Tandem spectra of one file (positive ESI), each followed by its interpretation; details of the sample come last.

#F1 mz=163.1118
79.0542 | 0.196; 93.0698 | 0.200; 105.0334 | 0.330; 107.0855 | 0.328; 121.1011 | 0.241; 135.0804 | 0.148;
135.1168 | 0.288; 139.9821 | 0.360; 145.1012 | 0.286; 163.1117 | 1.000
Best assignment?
Ion formula C11H15O+; adduct and structure open. (p = 1.00). Elutes at 8.0 min.
Annotated peaks: 79.0542 C6H7+ loss of C5H8O; 93.0698 C7H9+ loss of C4H6O; 105.0334 C7H5O+ loss of C4H10; 107.0855 C8H11+ loss of C3H4O; 135.0804 C9H11O+ loss of C2H4; 135.1168 C10H15+ loss of CO; 145.1012 C11H13+ loss of H2O; 163.1117 C11H15O+ (precursor)

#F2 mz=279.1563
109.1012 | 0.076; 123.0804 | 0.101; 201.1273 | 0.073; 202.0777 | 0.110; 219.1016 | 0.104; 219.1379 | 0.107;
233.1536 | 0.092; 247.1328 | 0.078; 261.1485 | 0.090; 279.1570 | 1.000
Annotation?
C14H24NaO4+; most likely C14H24O4 as [M+Na]+. No structure assigned. This scan alone may not settle the call. (p = 0.78). Elutes at 7.9 min.
Annotated peaks: 109.1012 C8H13+ loss of C6H11NaO4; 201.1273 C14H17O+ loss of H7NaO3; 219.1379 C14H19O2+ loss of H5NaO2; 279.1570 C14H24NaO4+ (precursor)

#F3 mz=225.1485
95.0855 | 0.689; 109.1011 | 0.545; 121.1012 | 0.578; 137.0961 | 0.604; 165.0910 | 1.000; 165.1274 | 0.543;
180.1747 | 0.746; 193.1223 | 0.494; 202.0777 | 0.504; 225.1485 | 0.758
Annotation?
C13H21O3+; most likely C13H20O3 as [M+H]+. No structure assigned. (p = 0.74). Elutes at 7.6 min.
Annotated peaks: 95.0855 C7H11+ loss of C6H10O3; 109.1011 C8H13+ loss of C5H8O3; 165.0910 C10H13O2+ loss of C3H8O; 165.1274 C11H17O+ loss of C2H4O2; 193.1223 C12H17O2+ loss of CH4O; 225.1485 C13H21O3+ (precursor)

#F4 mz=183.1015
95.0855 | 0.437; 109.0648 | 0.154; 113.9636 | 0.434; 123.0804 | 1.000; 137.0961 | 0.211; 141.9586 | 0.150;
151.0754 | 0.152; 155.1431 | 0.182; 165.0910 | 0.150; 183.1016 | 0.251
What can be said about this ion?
C10H15O3+; most likely C10H14O3 as [M+H]+. No structure assigned. (p = 0.84). Elutes at 7.9 min.
Annotated peaks: 95.0855 C7H11+ loss of C3H4O3; 109.0648 C7H9O+ loss of C3H6O2; 151.0754 C9H11O2+ loss of CH4O; 165.0910 C10H13O2+ loss of H2O; 183.1016 C10H15O3+ (precursor)

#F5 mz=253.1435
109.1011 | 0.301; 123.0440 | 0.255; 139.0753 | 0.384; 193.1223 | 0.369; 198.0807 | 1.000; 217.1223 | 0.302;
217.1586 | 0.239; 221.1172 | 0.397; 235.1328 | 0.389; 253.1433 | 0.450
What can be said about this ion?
C14H21O4+; most likely C14H20O4 as [M+H]+. No structure assigned. (p = 0.71). Elutes at 7.3 min.
Annotated peaks: 109.1011 C8H13+ loss of C6H8O4; 123.0440 C7H7O2+ loss of C7H14O2; 139.0753 C8H11O2+ loss of C6H10O2; 193.1223 C12H17O2+ loss of C2H4O2; 217.1223 C14H17O2+ loss of 2 H2O; 221.1172 C13H17O3+ loss of CH4O; 235.1328 C14H19O3+ loss of H2O; 253.1433 C14H21O4+ (precursor)

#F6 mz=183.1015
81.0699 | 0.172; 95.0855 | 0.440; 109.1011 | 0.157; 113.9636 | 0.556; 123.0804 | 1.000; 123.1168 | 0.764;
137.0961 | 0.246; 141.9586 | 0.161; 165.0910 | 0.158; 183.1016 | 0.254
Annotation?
C10H15O3+; most likely C10H14O3 as [M+H]+. No structure assigned. (p = 0.85). Elutes at 8.0 min.
Annotated peaks: 81.0699 C6H9+ loss of C4H6O3; 95.0855 C7H11+ loss of C3H4O3; 109.1011 C8H13+ loss of C2H2O3; 165.0910 C10H13O2+ loss of H2O; 183.1016 C10H15O3+ (precursor)

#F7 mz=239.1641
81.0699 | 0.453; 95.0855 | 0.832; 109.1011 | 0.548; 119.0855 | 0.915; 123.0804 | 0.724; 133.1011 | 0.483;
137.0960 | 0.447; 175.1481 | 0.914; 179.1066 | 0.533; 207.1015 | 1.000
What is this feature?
Ion formula C14H23O3+; adduct and structure open. (p = 1.00). Elutes at 8.0 min.
Annotated peaks: 81.0699 C6H9+ loss of C8H14O3; 95.0855 C7H11+ loss of C7H12O3; 109.1011 C8H13+ loss of C6H10O3; 119.0855 C9H11+ loss of C5H12O3; 133.1011 C10H13+ loss of C4H10O3; 175.1481 C13H19+ loss of CH2O2 + H2O; 179.1066 C11H15O2+ loss of C3H8O

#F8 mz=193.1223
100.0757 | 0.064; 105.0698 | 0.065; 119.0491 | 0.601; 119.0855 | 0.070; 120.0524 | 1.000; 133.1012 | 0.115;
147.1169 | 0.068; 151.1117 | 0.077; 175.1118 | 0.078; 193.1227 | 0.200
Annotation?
Ion formula C12H17O2+; adduct and structure open. Elutes at 7.3 min.

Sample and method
Acquired on: Orbitrap Exploris 120
Preparation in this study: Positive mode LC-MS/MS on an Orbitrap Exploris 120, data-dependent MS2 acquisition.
Run details: method: positive mode, MS2, Orbitrap Exploris 120; material: marine dissolved organic matter
Title: DOM Interlab LCMS Study - Lab 19
